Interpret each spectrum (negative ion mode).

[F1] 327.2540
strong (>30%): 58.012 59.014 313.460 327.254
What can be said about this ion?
Best ion formula, uncertain: C19H35O4-. This scan alone may not settle the call. The spectrum may be mixed. Elutes at 1240 s. Energy setting: 30.

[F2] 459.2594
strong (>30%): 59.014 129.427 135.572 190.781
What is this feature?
Best ion formula, uncertain: C23H39O9-. This ion alone may not settle the call. Much of the strong signal is not assigned to this ion. The spectrum may be mixed. Elutes at 1240 s. Energy setting: 30.

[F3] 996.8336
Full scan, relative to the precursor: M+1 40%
strong (>30%): 281.248 [C18H33O2-] 996.837 [precursor]
medium (5-30%): 191.974 196.193 428.017 433.370 [C28H49O3-] 535.146
What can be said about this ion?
Likely formula C59H116NO8P ([M-H]-, ion C59H115NO8P-). Likely class: Glycerophospholipids. This scan alone may not settle the call. Elutes at 1240 s. Energy setting: 30.
Possible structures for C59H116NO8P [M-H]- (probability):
CCCCCCCCC=CCCCCCCCC(=O)OC(COCCCCCCCCCCCCCCCCCC)COP(=O)(O)OCCNC(=O)CCCCCCCCCCCCCCCCC, p=0.19
CCCCCCCCC=CCCCCCCCC(=O)OC(COCCCCCCCCCCCCCCCCCCCC)COP(=O)(O)OCCNC(=O)CCCCCCCCCCCCCCC, p=0.11
none of these, p=0.70

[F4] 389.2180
strong (>30%): 59.014 [C2H3O2-]
What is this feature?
Composition C19H33O8-; not identified further. The spectrum may be mixed. Elutes at 1240 s. Energy setting: 30.

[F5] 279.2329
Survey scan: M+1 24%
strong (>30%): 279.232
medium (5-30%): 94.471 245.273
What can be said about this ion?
Best ion formula, uncertain: C18H31O2-. This scan alone may not settle the call. Elutes at 1240 s. Energy setting: 30.

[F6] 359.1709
strong (>30%): 59.014 [C2H3O2-] 96.720
medium (5-30%): 74.370 90.975 123.691
What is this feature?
Composition C17H27O8-; not identified further. This scan alone may not settle the call. The spectrum may be mixed. Elutes at 1241 s. Energy setting: 30.

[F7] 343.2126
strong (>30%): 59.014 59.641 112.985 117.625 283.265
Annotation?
Best ion formula, uncertain: C18H31O6-. This scan alone may not settle the call. Much of the strong signal is not assigned to this ion. The spectrum may be mixed. Elutes at 1241 s. Energy setting: 30.

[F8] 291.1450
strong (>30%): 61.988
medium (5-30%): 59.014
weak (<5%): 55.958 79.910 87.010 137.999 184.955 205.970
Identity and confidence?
Composition C13H23O7-; not identified further. This ion alone may not settle the call. Much of the strong signal is not assigned to this ion. The spectrum may be mixed. Elutes at 1241 s. Energy setting: 30.

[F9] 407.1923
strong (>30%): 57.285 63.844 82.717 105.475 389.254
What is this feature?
Best ion formula, uncertain: C18H31O10-. This scan alone may not settle the call. Much of the strong signal is not assigned to this ion. The spectrum may be mixed. Elutes at 1241 s. Energy setting: 30.

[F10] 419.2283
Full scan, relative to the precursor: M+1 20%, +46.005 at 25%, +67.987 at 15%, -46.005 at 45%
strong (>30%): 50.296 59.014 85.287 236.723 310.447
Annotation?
Best ion formula, uncertain: C20H35O9-. This scan alone may not settle the call. Much of the strong signal is not assigned to this ion. Elutes at 1241 s. Energy setting: 30.

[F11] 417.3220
strong (>30%): 59.014 [C2H3O2-]
medium (5-30%): 60.276 108.857 212.850
Annotation?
Composition C23H45O6-; not identified further. The spectrum may be mixed. Elutes at 1242 s. Energy setting: 30.

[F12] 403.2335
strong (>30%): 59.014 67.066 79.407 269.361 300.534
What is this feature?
Best ion formula, uncertain: C20H35O8-. This scan alone may not settle the call. The spectrum may be mixed. Elutes at 1242 s. Energy setting: 30.

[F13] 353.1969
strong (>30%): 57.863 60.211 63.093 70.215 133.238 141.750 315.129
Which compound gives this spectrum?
Composition C19H29O6-; not identified further. This scan alone may not settle the call. Much of the strong signal is not assigned to this ion. The spectrum may be mixed. Elutes at 1242 s. Energy setting: 30.

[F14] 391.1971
strong (>30%): 59.014 [C2H3O2-]
medium (5-30%): 85.103 [C6H13-] 219.989
Best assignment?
Best ion formula, uncertain: C18H31O9-. The spectrum may be mixed. Elutes at 1242 s. Energy setting: 30.

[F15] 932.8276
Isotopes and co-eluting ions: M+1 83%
strong (>30%): 267.233 [C17H31O2-]
medium (5-30%): 151.941 178.038 267.267 268.235 276.331 330.062 351.650 696.158
Which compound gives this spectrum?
Best ion formula, uncertain: C58H110NO7-. This scan alone may not settle the call. Elutes at 1243 s. Energy setting: 30.

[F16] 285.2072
strong (>30%): 59.014 [C2H3O2-] 285.208 [precursor]
medium (5-30%): 60.018 70.088 81.095 82.997 112.136 121.030 [C7H5O2- (C9H24O2 lost)] 126.111
Identity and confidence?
Best ion formula, uncertain: C16H29O4-. The spectrum may be mixed. Elutes at 1243 s. Energy setting: 30.

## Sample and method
Species: Caenorhabditis elegans
MS platform: Thermo Orbitrap ID-X Tribrid
Sample: method: negative mode lipidomics, C18; material: whole worms (day 1 adults); genotype: osm-8(dr170) mutant; medium: NGM plates with OP50, 51 mM NaCl; time: day 1 adult; sample source: C.Elegans tissue
Data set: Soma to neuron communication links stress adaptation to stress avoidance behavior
